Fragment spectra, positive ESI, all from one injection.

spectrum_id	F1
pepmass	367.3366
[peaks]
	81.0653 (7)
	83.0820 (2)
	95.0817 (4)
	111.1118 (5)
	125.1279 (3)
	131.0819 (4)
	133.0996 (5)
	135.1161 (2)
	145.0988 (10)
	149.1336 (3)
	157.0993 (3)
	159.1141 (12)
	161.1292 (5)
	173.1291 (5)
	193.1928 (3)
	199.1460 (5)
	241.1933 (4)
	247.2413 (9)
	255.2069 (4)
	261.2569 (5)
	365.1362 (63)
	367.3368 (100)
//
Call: Best ion formula, uncertain: C27H43+. Retention 341 s.

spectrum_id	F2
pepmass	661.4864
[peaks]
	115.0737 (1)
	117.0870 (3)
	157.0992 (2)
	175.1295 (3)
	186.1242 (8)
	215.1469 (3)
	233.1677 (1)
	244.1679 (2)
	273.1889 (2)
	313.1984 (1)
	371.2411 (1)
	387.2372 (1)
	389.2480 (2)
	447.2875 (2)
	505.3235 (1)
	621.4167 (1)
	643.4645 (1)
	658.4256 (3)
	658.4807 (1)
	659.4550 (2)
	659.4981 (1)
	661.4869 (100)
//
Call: The ion is C34H70NaO10+. Another ion of the same compound would help confirm this. Retention 338 s.

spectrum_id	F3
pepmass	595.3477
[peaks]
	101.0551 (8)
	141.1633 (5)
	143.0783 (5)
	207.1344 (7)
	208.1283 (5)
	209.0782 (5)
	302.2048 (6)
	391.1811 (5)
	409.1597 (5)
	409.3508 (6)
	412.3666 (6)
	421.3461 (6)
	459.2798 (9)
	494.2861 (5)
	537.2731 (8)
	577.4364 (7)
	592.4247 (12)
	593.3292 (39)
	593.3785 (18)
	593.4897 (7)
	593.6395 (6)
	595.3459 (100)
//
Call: Best ion formula, uncertain: C30H52NaO10+. Another ion of the same compound would help confirm this. Retention 336 s.

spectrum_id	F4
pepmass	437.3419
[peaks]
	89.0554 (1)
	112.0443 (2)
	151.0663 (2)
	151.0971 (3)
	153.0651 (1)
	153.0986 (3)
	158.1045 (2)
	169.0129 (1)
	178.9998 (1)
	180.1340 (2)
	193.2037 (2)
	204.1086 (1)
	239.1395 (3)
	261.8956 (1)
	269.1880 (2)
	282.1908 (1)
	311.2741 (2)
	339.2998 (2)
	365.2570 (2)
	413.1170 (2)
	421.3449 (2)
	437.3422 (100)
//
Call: Best ion formula, uncertain: C30H45O2+. A better scan would help confirm this. Retention 344 s.

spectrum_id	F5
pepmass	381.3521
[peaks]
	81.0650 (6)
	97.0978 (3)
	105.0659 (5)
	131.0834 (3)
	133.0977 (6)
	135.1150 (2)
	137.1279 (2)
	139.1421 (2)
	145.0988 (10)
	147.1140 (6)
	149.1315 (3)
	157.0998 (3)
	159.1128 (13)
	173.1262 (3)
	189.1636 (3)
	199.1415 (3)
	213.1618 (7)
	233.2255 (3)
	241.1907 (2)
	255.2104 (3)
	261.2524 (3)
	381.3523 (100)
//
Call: The ion is C28H45+. Retention 350 s.

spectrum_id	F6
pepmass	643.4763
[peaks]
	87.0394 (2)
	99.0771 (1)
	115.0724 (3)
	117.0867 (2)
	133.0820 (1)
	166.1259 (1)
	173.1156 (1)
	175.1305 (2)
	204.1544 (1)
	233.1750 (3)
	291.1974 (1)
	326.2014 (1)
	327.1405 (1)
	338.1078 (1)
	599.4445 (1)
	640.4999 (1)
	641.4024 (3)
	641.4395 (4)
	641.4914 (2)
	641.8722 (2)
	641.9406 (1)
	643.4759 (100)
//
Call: Best ion formula, uncertain: C36H67O9+. A better scan would help confirm this. Retention 342 s.

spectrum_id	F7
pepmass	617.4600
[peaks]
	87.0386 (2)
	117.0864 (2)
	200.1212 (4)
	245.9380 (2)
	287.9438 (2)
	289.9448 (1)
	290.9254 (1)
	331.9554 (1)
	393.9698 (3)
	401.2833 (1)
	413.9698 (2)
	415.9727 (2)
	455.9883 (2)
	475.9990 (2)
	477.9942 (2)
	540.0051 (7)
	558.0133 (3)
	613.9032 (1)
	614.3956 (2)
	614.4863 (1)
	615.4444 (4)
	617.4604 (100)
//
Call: Best ion formula, uncertain: C32H66NaO9+. Another ion of the same compound would help confirm this. Retention 339 s.

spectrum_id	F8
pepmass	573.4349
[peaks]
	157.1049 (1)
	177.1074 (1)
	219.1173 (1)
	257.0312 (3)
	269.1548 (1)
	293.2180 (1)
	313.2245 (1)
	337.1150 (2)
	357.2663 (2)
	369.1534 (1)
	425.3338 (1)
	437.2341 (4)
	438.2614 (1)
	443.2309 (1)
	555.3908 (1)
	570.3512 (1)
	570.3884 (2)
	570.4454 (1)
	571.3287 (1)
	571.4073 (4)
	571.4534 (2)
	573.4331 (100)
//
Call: The ion is C30H62NaO8+. Another ion of the same compound would help confirm this. Retention 340 s.

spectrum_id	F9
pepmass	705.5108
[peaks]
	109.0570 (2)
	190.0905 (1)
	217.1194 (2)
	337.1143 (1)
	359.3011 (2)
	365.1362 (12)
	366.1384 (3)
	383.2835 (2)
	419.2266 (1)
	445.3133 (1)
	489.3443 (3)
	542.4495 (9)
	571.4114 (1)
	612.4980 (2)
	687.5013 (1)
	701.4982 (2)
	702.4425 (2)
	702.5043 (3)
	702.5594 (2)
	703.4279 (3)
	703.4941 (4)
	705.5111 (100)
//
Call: Best ion formula, uncertain: C36H74NaO11+. Another ion of the same compound would help confirm this. Retention 338 s.

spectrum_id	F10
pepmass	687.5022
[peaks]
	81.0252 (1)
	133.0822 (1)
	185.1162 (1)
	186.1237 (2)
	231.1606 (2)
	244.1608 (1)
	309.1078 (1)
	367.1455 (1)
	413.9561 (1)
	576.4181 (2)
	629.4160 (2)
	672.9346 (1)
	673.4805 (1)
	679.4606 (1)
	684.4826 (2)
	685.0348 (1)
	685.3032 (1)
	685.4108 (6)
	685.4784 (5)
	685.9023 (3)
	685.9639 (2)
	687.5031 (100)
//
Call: Best ion formula, uncertain: C36H72NaO10+. Another ion of the same compound would help confirm this. Retention 341 s.

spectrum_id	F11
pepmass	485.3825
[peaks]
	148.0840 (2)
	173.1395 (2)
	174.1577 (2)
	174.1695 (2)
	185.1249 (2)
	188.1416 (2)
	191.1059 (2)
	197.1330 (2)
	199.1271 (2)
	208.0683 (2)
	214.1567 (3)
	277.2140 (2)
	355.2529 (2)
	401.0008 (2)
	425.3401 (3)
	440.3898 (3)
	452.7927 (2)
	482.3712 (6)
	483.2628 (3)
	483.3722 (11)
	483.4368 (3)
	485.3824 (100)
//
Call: The ion is C26H54NaO6+. Another ion of the same compound would help confirm this. Retention 342 s.

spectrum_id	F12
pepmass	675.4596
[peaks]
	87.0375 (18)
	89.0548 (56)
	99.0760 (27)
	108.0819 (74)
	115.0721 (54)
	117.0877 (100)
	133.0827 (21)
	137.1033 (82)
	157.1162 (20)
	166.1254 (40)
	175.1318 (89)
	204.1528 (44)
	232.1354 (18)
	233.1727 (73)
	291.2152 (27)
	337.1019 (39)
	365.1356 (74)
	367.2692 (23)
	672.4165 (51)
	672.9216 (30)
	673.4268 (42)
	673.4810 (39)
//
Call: By mass alone: 108.0819 C7H10N+. No confident formula. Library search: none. Retention 348 s.

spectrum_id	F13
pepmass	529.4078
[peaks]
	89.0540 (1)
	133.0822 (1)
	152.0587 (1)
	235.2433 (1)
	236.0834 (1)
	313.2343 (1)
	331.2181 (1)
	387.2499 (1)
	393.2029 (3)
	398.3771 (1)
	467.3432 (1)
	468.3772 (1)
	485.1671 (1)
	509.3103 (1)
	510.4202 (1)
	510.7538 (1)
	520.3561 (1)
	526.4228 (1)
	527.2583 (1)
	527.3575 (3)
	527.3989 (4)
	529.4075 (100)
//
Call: The ion is C28H58NaO7+. Another ion of the same compound would help confirm this. Retention 341 s.

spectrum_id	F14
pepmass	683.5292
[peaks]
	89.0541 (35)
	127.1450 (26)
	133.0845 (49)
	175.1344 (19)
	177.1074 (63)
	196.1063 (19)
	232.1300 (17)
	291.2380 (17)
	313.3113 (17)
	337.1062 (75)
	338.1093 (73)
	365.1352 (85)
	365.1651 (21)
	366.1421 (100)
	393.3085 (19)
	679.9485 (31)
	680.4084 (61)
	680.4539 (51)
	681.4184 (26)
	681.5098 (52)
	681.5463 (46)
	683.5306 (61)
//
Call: Best ion formula, uncertain: C36H75O11+. A better scan would help confirm this. Retention 337 s.

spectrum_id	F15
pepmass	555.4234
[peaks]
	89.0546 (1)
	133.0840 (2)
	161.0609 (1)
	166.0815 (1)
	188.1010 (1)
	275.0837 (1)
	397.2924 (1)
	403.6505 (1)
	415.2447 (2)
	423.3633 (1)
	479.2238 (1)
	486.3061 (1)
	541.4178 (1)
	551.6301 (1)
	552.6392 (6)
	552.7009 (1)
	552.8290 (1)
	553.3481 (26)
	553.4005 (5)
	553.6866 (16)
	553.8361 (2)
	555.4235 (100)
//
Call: Best ion formula, uncertain: C30H60NaO7+. Another ion of the same compound would help confirm this. Retention 344 s.

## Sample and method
Species: Homo sapiens
Acquired on: maXis
Sample metadata: material: skin; clinical group: healthy
Dataset: DrugMetabolism
Tags: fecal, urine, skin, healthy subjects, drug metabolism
